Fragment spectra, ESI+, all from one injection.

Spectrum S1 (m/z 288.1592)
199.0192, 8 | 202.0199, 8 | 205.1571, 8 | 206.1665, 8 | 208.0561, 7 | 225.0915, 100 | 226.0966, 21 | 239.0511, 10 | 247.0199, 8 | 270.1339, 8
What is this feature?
Tentative composition C17H22NO3+. (p = 0.77). RT = 2.8 min.
Peak formulas, by exact mass: 225.0915 C15H13O2+

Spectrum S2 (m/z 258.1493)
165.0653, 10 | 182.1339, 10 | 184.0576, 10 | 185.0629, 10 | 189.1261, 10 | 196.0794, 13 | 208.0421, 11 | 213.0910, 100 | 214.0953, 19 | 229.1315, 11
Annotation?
Composition C16H20NO2+; not identified further. This scan alone may not settle the call. (p = 0.92). RT = 3.0 min.
Peak formulas, by exact mass: 213.0910 C14H13O2+

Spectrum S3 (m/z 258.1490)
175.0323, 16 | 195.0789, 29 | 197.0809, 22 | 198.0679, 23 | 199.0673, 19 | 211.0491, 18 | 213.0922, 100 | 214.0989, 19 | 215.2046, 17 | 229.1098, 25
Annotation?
Composition C16H20NO2+; not identified further. This scan alone may not settle the call. RT = 3.0 min

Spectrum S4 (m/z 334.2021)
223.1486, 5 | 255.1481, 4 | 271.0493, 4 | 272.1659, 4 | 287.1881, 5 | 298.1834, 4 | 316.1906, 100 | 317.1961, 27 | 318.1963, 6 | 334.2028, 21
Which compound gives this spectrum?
Likely formula C19H27NO4 ([M+H]+, ion C19H28NO4+). This scan alone may not settle the call. (p = 0.77). RT = 3.2 min.
Peak formulas, by exact mass: 223.1486 C17H19+; 316.1906 C19H26NO3+; 334.2028 precursor
Ranked candidates for C19H27NO4 [M+H]+: 0.37 Drotebanol, COc1ccc2c(c1OC)C13CCN(C)C(C2)C1(O)CCC(O)C3; 0.63 other

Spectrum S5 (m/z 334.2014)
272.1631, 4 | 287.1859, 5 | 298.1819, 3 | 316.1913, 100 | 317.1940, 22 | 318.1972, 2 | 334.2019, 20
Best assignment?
Tentatively Drotebanol, COc1ccc2c(c1OC)C13CCN(C)C(C2)C1(O)CCC(O)C3 (C19H27NO4, [M+H]+). (p = 0.51). RT = 3.2 min.
Peak formulas, by exact mass: 316.1913 C19H26NO3+
Ranked candidates for C19H27NO4 [M+H]+: 0.51 Drotebanol, COc1ccc2c(c1OC)C13CCN(C)C(C2)C1(O)CCC(O)C3; 0.04 COc1cc2c(cc1OC)C1CC(=O)C(CC(C)(C)O)CN1CC2; 0.45 other

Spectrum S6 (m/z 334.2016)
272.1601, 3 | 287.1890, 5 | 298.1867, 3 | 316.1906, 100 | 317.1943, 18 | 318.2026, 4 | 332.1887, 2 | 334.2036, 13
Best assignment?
Likely formula C19H27NO4 ([M+H]+, ion C19H28NO4+). This scan alone may not settle the call. (p = 0.77). RT = 3.2 min.
Peak formulas, by exact mass: 316.1906 C19H26NO3+; 334.2036 precursor
Ranked candidates for C19H27NO4 [M+H]+: 0.37 Drotebanol, COc1ccc2c(c1OC)C13CCN(C)C(C2)C1(O)CCC(O)C3; 0.63 other

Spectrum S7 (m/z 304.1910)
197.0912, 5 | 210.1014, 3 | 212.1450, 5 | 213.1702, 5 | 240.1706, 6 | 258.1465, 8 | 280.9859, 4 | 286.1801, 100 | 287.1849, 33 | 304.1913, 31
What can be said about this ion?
Tentative composition C18H26NO3+. This scan alone may not settle the call. (p = 0.80). RT = 3.4 min.
Peak formulas, by exact mass: 286.1801 C18H24NO2+; 304.1913 precursor

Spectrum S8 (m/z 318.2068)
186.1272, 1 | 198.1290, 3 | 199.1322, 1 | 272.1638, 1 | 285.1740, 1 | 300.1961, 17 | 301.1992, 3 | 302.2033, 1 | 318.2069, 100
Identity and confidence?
Composition C19H28NO3+; not identified further. This scan alone may not settle the call. (p = 0.96). RT = 3.4 min.
Peak formulas, by exact mass: 300.1961 C19H26NO2+; 318.2069 precursor

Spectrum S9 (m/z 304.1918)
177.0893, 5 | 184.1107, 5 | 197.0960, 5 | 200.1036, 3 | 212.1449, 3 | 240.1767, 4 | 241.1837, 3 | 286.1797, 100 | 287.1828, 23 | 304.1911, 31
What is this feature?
Tentative composition C18H26NO3+. This scan alone may not settle the call. (p = 0.78). RT = 3.4 min.
Peak formulas, by exact mass: 286.1797 C18H24NO2+; 304.1911 precursor

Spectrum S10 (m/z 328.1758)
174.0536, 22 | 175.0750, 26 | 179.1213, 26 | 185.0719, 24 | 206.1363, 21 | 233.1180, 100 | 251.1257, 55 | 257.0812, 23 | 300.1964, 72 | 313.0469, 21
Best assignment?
Tentative composition C16H26NO6+. This scan alone may not settle the call. Much of the strong signal is not assigned to this ion. RT = 3.4 min

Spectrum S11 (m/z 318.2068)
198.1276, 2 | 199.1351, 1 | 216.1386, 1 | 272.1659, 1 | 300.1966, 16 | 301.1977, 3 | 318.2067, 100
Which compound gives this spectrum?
Composition C19H28NO3+; not identified further. This scan alone may not settle the call. (p = 0.95). RT = 3.4 min.
Peak formulas, by exact mass: 198.1276 C14H16N+; 300.1966 C19H26NO2+; 318.2067 precursor

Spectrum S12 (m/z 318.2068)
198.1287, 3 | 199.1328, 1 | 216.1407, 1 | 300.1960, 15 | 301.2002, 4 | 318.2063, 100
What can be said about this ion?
Composition C19H28NO3+; not identified further. This scan alone may not settle the call. (p = 0.96). RT = 3.4 min.
Peak formulas, by exact mass: 300.1960 C19H26NO2+; 318.2063 precursor

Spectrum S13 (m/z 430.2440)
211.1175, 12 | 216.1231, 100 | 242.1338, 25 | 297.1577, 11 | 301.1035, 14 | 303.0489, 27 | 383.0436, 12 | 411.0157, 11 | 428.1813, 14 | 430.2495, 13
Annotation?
Tentative composition C21H36NO8+. This scan alone may not settle the call. RT = 3.4 min

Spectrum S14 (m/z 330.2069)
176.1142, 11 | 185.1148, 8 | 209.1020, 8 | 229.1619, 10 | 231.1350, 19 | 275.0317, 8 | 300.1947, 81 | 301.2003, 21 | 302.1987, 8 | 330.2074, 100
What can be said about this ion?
Composition C20H28NO3+; not identified further. This scan alone may not settle the call. (p = 0.94). RT = 3.5 min.
Peak formulas, by exact mass: 300.1947 C19H26NO2+; 330.2074 precursor

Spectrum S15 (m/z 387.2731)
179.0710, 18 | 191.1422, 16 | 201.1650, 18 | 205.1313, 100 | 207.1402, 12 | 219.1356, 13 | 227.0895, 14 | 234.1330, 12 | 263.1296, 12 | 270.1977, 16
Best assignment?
Composition C20H36N4NaO2+; not identified further. This scan alone may not settle the call. (p = 0.96). RT = 3.6 min.
Peak formulas, by exact mass: 191.1422 C13H19O+; 205.1313 C10H18N2NaO+; 219.1356 C12H20NaO2+

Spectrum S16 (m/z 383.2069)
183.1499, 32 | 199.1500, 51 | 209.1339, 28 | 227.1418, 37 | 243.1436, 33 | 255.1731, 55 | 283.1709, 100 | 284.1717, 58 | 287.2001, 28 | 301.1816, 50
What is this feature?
Tentative composition C20H31O7+. This scan alone may not settle the call. RT = 3.6 min

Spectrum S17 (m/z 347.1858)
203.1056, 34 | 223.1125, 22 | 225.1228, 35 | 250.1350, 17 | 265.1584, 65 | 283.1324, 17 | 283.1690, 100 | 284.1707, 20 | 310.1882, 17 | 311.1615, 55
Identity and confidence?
Likely formula C20H26O5 ([M+H]+, ion C20H27O5+). RT = 3.7 min

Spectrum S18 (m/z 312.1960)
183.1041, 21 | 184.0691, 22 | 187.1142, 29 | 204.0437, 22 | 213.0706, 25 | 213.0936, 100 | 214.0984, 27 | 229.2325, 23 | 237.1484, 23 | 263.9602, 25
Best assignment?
Tentative composition C20H26NO2+. This scan alone may not settle the call. Much of the strong signal is not assigned to this ion. RT = 3.7 min

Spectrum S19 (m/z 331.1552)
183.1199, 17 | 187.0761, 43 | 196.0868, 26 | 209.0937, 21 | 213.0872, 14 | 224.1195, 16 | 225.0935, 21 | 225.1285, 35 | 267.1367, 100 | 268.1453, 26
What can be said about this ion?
Tentative composition C19H23O5+. This scan alone may not settle the call. RT = 3.7 min

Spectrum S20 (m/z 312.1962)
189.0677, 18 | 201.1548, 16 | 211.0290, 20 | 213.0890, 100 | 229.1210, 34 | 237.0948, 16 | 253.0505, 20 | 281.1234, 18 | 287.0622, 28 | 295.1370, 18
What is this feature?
Tentative composition C20H26NO2+. This scan alone may not settle the call. Much of the strong signal is not assigned to this ion. RT = 3.7 min

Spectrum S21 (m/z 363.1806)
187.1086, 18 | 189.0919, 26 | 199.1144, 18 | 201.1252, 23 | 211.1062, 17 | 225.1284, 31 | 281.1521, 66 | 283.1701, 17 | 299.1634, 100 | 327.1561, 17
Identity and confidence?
Likely formula C20H26O6 ([M+H]+, ion C20H27O6+). RT = 3.9 min

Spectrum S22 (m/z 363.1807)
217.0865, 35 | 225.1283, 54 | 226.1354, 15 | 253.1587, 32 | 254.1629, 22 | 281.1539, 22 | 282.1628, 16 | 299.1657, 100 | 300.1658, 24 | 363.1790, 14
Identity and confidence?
Likely formula C20H26O6 ([M+H]+, ion C20H27O6+). RT = 3.9 min

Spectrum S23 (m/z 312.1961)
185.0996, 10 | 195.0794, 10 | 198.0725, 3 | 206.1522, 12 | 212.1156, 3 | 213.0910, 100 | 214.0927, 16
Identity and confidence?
Tentative composition C20H26NO2+. This scan alone may not settle the call. (p = 0.83). RT = 3.9 min.
Peak formulas, by exact mass: 195.0794 C14H11O+; 213.0910 C14H13O2+

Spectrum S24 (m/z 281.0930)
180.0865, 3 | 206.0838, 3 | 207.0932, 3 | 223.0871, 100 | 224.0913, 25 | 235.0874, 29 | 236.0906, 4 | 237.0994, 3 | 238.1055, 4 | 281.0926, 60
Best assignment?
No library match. Candidate ion formulas, none certain: C16H13N2O3+, score 0.24. Precursor loses CH2O2 to 235.0874. RT = 3.9 min

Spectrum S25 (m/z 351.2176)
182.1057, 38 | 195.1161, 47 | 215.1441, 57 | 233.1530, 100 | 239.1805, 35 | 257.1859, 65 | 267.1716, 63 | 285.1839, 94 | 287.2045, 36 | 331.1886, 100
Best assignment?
Composition C20H31O5+; not identified further. This scan alone may not settle the call. Much of the strong signal is not assigned to this ion. RT = 4.0 min

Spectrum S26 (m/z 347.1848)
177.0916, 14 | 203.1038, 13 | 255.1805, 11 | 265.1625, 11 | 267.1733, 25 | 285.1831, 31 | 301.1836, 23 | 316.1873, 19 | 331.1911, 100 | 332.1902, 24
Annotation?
Likely formula C20H26O5 ([M+H]+, ion C20H27O5+). RT = 4.0 min

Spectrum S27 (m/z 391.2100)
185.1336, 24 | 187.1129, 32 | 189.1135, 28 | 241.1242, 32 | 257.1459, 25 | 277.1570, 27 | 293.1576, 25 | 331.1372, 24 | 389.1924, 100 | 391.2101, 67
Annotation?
Tentative composition C20H32NaO6+. This scan alone may not settle the call. RT = 4.0 min

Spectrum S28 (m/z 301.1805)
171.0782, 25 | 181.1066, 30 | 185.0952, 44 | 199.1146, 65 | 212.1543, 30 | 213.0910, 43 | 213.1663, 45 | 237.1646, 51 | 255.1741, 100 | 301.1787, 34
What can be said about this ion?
Tentative composition C19H25O3+. RT = 4.1 min

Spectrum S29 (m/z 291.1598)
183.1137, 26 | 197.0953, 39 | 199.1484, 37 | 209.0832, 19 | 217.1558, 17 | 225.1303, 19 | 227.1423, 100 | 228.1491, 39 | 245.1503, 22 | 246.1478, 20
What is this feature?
Tentative composition C17H23O4+. RT = 4.2 min

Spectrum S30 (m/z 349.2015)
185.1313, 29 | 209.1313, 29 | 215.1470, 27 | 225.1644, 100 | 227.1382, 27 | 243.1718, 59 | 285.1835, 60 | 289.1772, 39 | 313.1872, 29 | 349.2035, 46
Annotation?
Tentative composition C20H29O5+. RT = 4.2 min

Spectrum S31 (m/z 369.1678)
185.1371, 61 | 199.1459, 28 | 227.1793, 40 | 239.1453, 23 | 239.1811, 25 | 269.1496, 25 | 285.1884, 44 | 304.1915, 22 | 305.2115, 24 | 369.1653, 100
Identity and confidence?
Tentative composition C20H26NaO5+. This scan alone may not settle the call. RT = 4.2 min

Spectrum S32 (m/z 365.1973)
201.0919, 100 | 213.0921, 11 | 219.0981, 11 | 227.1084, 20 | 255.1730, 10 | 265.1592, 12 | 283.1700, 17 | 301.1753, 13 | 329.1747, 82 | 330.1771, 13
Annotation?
Composition C20H29O6+; not identified further. This scan alone may not settle the call. RT = 4.2 min

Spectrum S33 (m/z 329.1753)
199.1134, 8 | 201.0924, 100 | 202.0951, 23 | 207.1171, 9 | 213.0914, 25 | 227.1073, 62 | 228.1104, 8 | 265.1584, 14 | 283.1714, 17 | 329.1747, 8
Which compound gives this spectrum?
Composition C20H25O4+; not identified further. This scan alone may not settle the call. RT = 4.2 min

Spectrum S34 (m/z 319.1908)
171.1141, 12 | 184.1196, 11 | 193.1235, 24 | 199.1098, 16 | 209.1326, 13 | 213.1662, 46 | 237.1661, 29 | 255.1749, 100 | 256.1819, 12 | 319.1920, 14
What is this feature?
Composition C19H27O4+; not identified further. RT = 4.3 min

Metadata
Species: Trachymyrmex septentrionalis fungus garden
Mass spectrometer: maXis
Study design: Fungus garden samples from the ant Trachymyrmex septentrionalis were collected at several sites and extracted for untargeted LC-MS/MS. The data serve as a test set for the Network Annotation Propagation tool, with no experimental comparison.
Extract: dichloromethane/methanol
Method: C18 reversed phase, ESI, maXis Q-TOF
Material: fungus garden
Project: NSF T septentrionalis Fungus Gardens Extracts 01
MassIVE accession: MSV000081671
